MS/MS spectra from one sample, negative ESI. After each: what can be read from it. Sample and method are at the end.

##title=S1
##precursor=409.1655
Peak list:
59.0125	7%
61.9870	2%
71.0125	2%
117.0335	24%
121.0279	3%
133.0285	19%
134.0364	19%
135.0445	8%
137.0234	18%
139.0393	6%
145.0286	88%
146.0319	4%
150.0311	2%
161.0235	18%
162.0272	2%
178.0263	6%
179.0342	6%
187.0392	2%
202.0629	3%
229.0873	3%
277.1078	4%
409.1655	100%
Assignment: Ion C24H25O6-, likely [M-H]- of C24H26O6; structure open. CE 27.5.

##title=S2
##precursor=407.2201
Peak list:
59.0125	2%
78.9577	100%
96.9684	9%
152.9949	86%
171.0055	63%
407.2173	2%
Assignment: Tentative composition C19H36O7P-. This spectrum alone may not be enough to confirm it. CE 27.5.

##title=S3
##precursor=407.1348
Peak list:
59.0125	20%
71.0125	7%
73.0281	5%
87.0072	6%
89.0231	32%
103.0390	3%
109.0284	3%
131.0341	6%
149.0446	100%
150.0478	4%
158.0364	5%
159.0444	10% (C10H7O2-)
172.0521	7%
173.0601	9% (C11H9O2-)
174.0671	3%
175.0752	4%
187.0402	5% (C11H7O3-)
187.0757	56% (C12H11O2-)
188.0794	4%
197.0596	3%
201.0555	7% (C12H9O3-)
202.0628	17% (C12H10O3-•)
203.1068	5%
213.0913	16%
215.0707	10% (C13H11O3- (C7H12O6 lost))
227.0341	3%
229.0858	4%
231.1022	44% (C14H15O3- (C6H8O6 lost))
232.1053	3%
257.0819	16% (C15H13O4- (C5H10O5 lost))
275.0925	51% (C15H15O5- (C5H8O4 lost))
276.0954	4%
407.1352	2% (precursor)
Assignment: Ion C20H23O9-, likely [M-H]- of C20H24O9; structure open. (p = 0.96). CE 27.5.

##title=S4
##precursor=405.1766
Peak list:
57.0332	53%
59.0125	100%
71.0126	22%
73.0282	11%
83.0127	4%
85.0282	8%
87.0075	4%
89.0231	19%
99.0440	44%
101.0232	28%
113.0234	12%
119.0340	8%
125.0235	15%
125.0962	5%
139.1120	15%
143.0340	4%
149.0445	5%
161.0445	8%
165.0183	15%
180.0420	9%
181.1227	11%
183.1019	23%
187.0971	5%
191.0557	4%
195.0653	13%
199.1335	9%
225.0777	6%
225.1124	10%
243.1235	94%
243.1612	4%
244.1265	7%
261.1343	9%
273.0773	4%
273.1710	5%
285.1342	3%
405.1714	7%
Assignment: Tentative composition C18H29O10-. This spectrum alone may not be enough to confirm it. CE 27.5.

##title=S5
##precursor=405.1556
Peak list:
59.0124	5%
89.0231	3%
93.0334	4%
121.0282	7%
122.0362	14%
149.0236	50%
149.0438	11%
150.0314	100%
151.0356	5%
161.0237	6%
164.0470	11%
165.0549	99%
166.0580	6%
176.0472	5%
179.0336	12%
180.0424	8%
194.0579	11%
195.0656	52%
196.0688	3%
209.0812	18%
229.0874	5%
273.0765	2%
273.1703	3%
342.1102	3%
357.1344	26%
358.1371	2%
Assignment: Small ions: 150.0314 C6H4N3O2-, 122.0362 C5H4N3O-. CE 27.5.

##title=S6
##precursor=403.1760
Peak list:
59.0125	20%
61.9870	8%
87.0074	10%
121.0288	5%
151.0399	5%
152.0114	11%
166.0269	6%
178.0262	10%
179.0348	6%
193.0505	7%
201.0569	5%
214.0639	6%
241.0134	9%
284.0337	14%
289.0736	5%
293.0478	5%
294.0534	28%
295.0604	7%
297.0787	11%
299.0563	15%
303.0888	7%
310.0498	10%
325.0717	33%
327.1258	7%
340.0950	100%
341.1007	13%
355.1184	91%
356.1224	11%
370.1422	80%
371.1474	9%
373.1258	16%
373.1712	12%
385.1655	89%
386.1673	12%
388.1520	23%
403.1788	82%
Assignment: Ion C22H27O7-, likely [M-H]- of C22H28O7; structure open. CE 27.5.

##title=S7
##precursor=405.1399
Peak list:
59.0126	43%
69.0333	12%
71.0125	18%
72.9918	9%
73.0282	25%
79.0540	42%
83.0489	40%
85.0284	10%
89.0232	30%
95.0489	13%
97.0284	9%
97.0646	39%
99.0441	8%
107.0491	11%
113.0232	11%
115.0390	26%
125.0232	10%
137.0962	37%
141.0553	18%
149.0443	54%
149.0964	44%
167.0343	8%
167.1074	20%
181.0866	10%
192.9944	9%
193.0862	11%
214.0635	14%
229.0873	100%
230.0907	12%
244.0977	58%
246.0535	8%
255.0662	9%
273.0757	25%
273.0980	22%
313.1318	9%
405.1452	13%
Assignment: Tentative composition C17H25O11-. CE 27.5.

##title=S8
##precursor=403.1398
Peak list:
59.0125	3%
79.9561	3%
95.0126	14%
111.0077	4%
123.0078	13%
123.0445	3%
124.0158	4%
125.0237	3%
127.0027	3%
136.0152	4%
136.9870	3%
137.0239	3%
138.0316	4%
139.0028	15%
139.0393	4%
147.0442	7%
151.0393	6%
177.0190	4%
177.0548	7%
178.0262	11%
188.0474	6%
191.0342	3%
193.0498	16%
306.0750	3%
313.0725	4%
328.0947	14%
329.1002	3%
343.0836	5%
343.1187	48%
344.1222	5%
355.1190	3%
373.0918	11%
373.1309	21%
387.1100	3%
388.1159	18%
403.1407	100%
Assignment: Mass differences fit CH2O to 373.1309, C2H4O2 to 343.1187. CE 27.5.

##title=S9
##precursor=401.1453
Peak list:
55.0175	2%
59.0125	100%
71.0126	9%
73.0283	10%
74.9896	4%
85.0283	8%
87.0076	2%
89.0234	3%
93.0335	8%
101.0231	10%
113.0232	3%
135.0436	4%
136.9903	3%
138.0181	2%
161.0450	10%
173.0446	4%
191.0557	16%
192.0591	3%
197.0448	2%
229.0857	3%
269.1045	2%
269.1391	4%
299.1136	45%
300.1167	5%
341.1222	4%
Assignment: Ion C18H25O10-, likely [M-H]- of C18H26O10; structure open. CE 27.5.

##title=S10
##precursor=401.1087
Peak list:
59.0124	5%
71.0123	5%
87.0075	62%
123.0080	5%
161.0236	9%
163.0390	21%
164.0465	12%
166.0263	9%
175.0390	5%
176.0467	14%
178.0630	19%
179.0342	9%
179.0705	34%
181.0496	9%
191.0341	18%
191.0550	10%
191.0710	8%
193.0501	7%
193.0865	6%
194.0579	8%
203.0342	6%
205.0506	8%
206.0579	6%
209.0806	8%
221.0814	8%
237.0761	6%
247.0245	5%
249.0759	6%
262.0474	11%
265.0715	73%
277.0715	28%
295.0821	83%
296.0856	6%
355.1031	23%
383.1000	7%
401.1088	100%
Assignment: Mass differences fit CH2O2 to 355.1031. Small ions: 166.0263 C6H4N3O3-. CE 27.5.

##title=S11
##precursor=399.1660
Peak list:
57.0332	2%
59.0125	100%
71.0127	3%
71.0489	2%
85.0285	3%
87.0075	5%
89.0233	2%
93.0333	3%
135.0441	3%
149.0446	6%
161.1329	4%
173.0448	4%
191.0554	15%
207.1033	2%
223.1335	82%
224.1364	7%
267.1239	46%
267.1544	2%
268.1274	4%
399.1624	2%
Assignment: Mass differences fit C5H8O4 to 267.1239, C6H8O6 to 223.1335. CE 27.5.

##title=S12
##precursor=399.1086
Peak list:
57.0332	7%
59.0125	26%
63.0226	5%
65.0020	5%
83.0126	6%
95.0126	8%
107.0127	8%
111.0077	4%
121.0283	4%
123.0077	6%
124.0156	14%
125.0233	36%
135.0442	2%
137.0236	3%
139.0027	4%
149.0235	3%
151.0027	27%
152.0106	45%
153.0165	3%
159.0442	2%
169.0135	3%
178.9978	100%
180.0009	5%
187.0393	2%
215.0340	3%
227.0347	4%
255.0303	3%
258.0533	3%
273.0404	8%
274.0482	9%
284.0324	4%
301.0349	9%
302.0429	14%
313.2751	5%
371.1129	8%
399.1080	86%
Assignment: Ion C21H19O8-, likely [M-H]- of C21H20O8; structure open. CE 27.5.

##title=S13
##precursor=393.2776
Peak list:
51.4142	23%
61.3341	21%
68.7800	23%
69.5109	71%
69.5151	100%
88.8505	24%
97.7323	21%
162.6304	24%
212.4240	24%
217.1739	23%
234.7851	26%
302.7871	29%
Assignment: Tentative composition C20H42O5P-. Some main peaks are unassigned, so the spectrum may be mixed. CE 27.5.

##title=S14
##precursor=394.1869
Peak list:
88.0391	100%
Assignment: Tentative composition C20H28NO7-. CE 27.5.

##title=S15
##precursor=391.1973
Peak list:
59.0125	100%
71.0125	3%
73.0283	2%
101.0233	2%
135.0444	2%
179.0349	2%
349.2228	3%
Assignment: Tentative composition C18H31O9-. This spectrum alone may not be enough to confirm it. CE 27.5.

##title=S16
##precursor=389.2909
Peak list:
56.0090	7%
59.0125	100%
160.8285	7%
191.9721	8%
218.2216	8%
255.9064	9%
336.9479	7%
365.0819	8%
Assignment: Tentative composition C21H41O6-. CE 27.5.

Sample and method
Organism listed for the study: Liriodendron chinense
Acquired on: Q Exactive
Title: Reference metabolome of Liriodendron chinense, several tissues, redundant spectra removed
